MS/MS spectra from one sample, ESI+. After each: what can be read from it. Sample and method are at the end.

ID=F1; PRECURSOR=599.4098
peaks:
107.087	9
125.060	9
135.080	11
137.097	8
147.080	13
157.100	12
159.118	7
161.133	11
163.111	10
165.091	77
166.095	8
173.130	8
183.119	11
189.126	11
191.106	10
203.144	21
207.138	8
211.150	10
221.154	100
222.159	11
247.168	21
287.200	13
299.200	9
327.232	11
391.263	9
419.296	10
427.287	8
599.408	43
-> Best ion formula, uncertain: C40H55O4+. Likely class: Prenol lipids. Confidence 0.76. Retention time: 402 s.
Peak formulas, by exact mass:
125.060 = C7H9O2+
135.080 = C9H11O+
137.097 = C9H13O+
147.080 = C10H11O+
159.118 = C12H15+
161.133 = C12H17+
163.111 = C11H15O+
165.091 = C10H13O2+
203.144 = C14H19O+
207.138 = C13H19O2+
221.154 = C14H21O2+
327.232 = C22H31O2+
391.263 = C27H35O2+
419.296 = C29H39O2+
599.408 = C40H55O4+ (precursor)

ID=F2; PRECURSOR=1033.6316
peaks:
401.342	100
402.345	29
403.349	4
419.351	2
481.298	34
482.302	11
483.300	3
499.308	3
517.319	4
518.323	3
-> Best ion formula, uncertain: C54H97O14S2+. Likely class: Steroids and steroid derivatives. Confidence 0.74. Retention time: 366 s.
Peak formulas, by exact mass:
401.342 = C27H45O2+

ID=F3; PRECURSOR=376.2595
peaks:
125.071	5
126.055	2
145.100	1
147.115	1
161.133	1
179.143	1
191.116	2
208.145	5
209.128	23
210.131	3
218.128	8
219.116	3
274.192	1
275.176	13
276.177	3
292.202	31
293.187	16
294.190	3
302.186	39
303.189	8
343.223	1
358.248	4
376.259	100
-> [M+H]+ of C21H33N3O3, probably CC(C)(C)C(=O)Nc1cc(NC(=O)C(C)(C)C)cc(NC(=O)C(C)(C)C)c1. Likely class: Benzene and substituted derivatives. Confidence 0.70. Retention time: 363 s.
Peak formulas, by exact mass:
125.071 = C6H9N2O+
126.055 = C6H8NO2+
208.145 = C11H18N3O+
218.128 = C12H16N3O+
275.176 = C16H23N2O2+ from *c1cc(NC(=O)C(C)(C)C)cc(NC(=O)C(C)(C)C)c1
292.202 = C16H26N3O2+ from *Nc1cc(NC(=O)C(C)(C)C)cc(NC(=O)C(C)(C)C)c1
293.187 = C16H25N2O3+
302.186 = C17H24N3O2+
376.259 = C21H34N3O3+ (precursor)
Ranked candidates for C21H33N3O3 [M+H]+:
CC(C)(C)C(=O)Nc1cc(NC(=O)C(C)(C)C)cc(NC(=O)C(C)(C)C)c1 0.70
none of these 0.30

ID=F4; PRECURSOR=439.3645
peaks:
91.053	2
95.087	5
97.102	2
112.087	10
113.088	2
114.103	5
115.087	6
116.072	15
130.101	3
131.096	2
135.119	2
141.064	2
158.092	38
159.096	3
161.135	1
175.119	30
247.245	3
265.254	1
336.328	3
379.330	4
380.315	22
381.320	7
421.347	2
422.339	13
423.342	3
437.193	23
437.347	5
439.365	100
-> Probably FA 18:1 amide of arginine, C24H46N4O3, as [M+H]+. Confidence 0.84. Retention time: 373 s.
Peak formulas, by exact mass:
112.087 = C5H10N3+
114.103 = C5H12N3+
115.087 = C5H11N2O+
116.072 = C5H10NO2+
158.092 = C6H12N3O2+
175.119 = C6H15N4O2+
380.315 = C21H40N4O2+•
422.339 = C24H44N3O3+
439.365 = C24H47N4O3+ (precursor)

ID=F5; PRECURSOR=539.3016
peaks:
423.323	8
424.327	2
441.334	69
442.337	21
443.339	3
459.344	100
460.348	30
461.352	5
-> Likely formula C27H48O7S ([M+Na]+, ion C27H48NaO7S+). Likely class: Steroids and steroid derivatives. Confidence 0.87. Retention time: 361 s.
Peak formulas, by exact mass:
441.334 = C27H46NaO3+
459.344 = C27H48NaO4+

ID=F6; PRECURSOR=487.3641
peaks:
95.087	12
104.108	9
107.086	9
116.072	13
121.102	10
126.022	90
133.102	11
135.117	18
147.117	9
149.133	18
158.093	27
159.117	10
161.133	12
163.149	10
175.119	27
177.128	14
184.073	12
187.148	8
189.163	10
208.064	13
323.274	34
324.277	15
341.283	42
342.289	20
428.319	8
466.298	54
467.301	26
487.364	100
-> Likely formula C28H46N4O3 ([M+H]+, ion C28H47N4O3+). This scan alone may not settle the call. Confidence 0.86. Retention time: 366 s.
Peak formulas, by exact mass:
104.108 = C5H14NO+
107.086 = C8H11+
116.072 = C5H10NO2+
121.102 = C9H13+
133.102 = C10H13+
135.117 = C10H15+
147.117 = C11H15+
149.133 = C11H17+
158.093 = C6H12N3O2+
159.117 = C12H15+
161.133 = C12H17+
163.149 = C12H19+
175.119 = C6H15N4O2+
177.128 = C12H17O+
187.148 = C14H19+
208.064 = C13H8N2O+•
323.274 = C24H35+
341.283 = C22H35N3+•
487.364 = C28H47N4O3+ (precursor)

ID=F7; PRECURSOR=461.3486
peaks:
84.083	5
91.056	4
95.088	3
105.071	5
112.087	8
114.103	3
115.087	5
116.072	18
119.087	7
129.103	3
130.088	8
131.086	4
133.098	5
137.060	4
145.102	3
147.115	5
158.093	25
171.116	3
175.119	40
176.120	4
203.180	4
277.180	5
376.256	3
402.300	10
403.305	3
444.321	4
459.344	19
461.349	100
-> Tentatively the lipid FA 20:4 amide of arginine (C26H44N4O3, [M+H]+). Confidence 0.54. Retention time: 361 s.
Peak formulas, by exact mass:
105.071 = C8H9+
112.087 = C5H10N3+
114.103 = C5H12N3+
115.087 = C5H11N2O+
116.072 = C5H10NO2+
119.087 = C9H11+
129.103 = C6H13N2O+
131.086 = C10H11+
133.098 = C5H13N2O2+
137.060 = C8H9O2+
145.102 = C11H13+
158.093 = C6H12N3O2+
175.119 = C6H15N4O2+
203.180 = C15H23+
277.180 = C17H25O3+

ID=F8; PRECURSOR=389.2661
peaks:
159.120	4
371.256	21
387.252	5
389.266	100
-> Best ion formula, uncertain: C22H38NaO4+. Confidence 0.88. Retention time: 387 s.
Peak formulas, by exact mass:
371.256 = C22H36NaO3+
389.266 = C22H38NaO4+ (precursor)

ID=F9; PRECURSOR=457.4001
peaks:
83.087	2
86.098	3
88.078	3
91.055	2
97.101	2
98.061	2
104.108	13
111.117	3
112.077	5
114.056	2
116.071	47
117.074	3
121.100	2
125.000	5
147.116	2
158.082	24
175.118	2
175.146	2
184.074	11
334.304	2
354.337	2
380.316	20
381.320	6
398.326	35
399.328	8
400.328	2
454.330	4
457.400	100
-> Small ions: 158.082 C7H12NO3+, 116.071 C5H10NO2+, 111.117 C8H15+, 104.108 C5H14NO+. Retention time: 369 s.

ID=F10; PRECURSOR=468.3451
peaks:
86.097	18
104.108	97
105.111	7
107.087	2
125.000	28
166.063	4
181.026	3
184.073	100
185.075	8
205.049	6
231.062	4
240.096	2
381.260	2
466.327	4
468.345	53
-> Tentatively the lipid LPC O-15:0 (C23H50NO6P, [M+H]+). Confidence 0.61. Retention time: 387 s.
Peak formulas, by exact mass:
86.097 = C5H12N+
104.108 = C5H14NO+
125.000 = C2H6O4P+
184.073 = C5H15NO4P+
468.345 = C23H51NO6P+ (precursor)

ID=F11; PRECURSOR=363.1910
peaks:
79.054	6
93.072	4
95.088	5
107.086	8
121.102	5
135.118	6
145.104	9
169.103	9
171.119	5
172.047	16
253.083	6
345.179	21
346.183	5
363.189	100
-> Small ions: 135.118 C10H15+, 121.102 C9H13+, 107.086 C8H11+, 79.054 C6H7+. Retention time: 398 s.

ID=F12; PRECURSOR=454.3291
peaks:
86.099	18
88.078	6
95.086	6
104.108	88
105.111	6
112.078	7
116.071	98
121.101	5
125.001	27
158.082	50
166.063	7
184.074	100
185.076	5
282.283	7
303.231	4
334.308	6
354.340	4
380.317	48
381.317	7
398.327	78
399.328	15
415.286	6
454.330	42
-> Probably LPC O-14:0, C22H48NO6P, as [M+H]+. Confidence 0.77. Retention time: 371 s.
Peak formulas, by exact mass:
95.086 = C7H11+
104.108 = C5H14NO+
116.071 = C5H10NO2+
121.101 = C9H13+
158.082 = C7H12NO3+
166.063 = C5H13NO3P+
184.074 = C5H15NO4P+
454.330 = C22H49NO6P+ (precursor)

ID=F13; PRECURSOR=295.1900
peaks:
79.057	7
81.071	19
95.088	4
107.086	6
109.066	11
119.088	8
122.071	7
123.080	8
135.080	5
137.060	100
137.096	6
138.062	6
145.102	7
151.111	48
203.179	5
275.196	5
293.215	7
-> Best ion formula, uncertain: C17H27O4+. Confidence 0.77. Retention time: 382 s.
Peak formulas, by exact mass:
107.086 = C8H11+
109.066 = C7H9O+
135.080 = C9H11O+
137.060 = C8H9O2+
137.096 = C9H13O+
145.102 = C11H13+
203.179 = C15H23+

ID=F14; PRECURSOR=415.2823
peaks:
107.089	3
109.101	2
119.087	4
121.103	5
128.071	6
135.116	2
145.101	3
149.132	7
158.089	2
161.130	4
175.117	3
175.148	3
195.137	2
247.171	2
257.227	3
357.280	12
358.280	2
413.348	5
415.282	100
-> Tentatively ChenoDeoxyCholic acid, CC(CCC(=O)O)C1CCC2C3C(O)CC4CC(O)CCC4(C)C3CCC12C or a related isomer (C24H40O4, [M+Na]+). Likely class: Steroids and steroid derivatives. Confidence 0.56. Retention time: 381 s.
Peak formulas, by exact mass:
109.101 = C8H13+
119.087 = C9H11+
145.101 = C11H13+
149.132 = C11H17+
175.148 = C13H19+
195.137 = C10H20NaO2+
257.227 = C19H29+
357.280 = C24H37O2+
415.282 = C24H40NaO4+ (precursor)
Ranked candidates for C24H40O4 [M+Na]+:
Deoxycholic acid, CC(CCC(=O)O)C1CCC2C3CCC4CC(O)CCC4(C)C3CC(O)C12C 0.12
1beta,3alpha-Dihydroxy-5beta-cholan-24-oic Acid, CC(CCC(=O)O)C1CCC2C3CCC4CC(O)CC(O)C4(C)C3CCC12C 0.05
ChenoDeoxyCholic acid, CC(CCC(=O)O)C1CCC2C3C(O)CC4CC(O)CCC4(C)C3CCC12C 0.05
Avideoxycholic acid, CC(CCC(=O)O)C1C(O)CC2C3CCC4CC(O)CCC4(C)C3CCC21C 0.04
2beta,3alpha-Dihydroxy-5beta-cholan-24-oic Acid, CC(CCC(=O)O)C1CCC2C3CCC4CC(O)C(O)CC4(C)C3CCC12C 0.04
none of these 0.70

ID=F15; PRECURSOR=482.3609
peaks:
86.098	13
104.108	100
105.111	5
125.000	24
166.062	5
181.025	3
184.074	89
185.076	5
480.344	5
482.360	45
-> Probably LPC O-16:0, C24H52NO6P, as [M+H]+. Confidence 0.75. Retention time: 404 s.
Peak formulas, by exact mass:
86.098 = C5H12N+
104.108 = C5H14NO+
125.000 = C2H6O4P+
166.062 = C5H13NO3P+
184.074 = C5H15NO4P+
482.360 = C24H53NO6P+ (precursor)

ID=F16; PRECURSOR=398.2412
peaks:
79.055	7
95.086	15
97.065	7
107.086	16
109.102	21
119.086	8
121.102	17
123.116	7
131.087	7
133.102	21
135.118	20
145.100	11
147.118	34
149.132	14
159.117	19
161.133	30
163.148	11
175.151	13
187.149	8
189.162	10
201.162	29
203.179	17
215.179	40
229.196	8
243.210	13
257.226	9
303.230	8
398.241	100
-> Best ion formula, uncertain: C21H33N3NaO3+. Another ion of the same compound would help confirm this. Confidence 0.86. Retention time: 369 s.
Peak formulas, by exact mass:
95.086 = C7H11+
97.065 = C6H9O+
107.086 = C8H11+
109.102 = C8H13+
119.086 = C9H11+
121.102 = C9H13+
133.102 = C10H13+
135.118 = C10H15+
147.118 = C11H15+
149.132 = C11H17+
159.117 = C12H15+
161.133 = C12H17+
163.148 = C12H19+
187.149 = C14H19+
203.179 = C15H23+
229.196 = C17H25+
243.210 = C18H27+
303.230 = C18H32NaO2+
398.241 = C21H33N3NaO3+ (precursor)

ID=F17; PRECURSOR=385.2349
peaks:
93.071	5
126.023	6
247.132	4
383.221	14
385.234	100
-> Best ion formula, uncertain: C22H34NaO4+. Retention time: 395 s.

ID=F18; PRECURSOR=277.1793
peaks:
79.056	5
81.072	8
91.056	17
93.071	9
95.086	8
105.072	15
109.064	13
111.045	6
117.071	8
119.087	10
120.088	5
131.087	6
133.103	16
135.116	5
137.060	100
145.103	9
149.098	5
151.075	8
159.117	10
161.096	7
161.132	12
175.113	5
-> Best ion formula, uncertain: C17H25O3+. This scan alone may not settle the call. Confidence 0.87. Retention time: 382 s.
Peak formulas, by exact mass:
93.071 = C7H9+
95.086 = C7H11+
109.064 = C7H9O+
111.045 = C6H7O2+
117.071 = C9H9+
131.087 = C10H11+
137.060 = C8H9O2+
151.075 = C9H11O2+
159.117 = C12H15+
161.096 = C11H13O+
161.132 = C12H17+
175.113 = C12H15O+

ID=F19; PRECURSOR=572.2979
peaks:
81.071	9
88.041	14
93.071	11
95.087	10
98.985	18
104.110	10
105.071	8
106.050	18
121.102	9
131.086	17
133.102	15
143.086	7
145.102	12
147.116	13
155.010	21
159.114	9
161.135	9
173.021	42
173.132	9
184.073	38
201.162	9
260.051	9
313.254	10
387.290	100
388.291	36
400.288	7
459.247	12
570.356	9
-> Tentatively the lipid LPS 22:5 (C28H46NO9P, [M+H]+). Confidence 0.52. Retention time: 400 s.
Peak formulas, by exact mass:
98.985 = H4O4P+
105.071 = C8H9+
106.050 = C3H8NO3+
121.102 = C9H13+
131.086 = C10H11+
133.102 = C10H13+
143.086 = C11H11+
145.102 = C11H13+
147.116 = C11H15+
155.010 = C3H8O5P+
173.021 = C3H10O6P+
184.073 = C5H15NO4P+
313.254 = C22H33O+
387.290 = C25H39O3+

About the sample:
Organism or sample type: Kyphosus hawaiiensis
Mass spectrometer: maXis
Preparation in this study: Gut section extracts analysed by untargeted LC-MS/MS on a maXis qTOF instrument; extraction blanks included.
Run details: setting: wild-caught; material: gut (foregut or midgut); treatment: wild diet
Project: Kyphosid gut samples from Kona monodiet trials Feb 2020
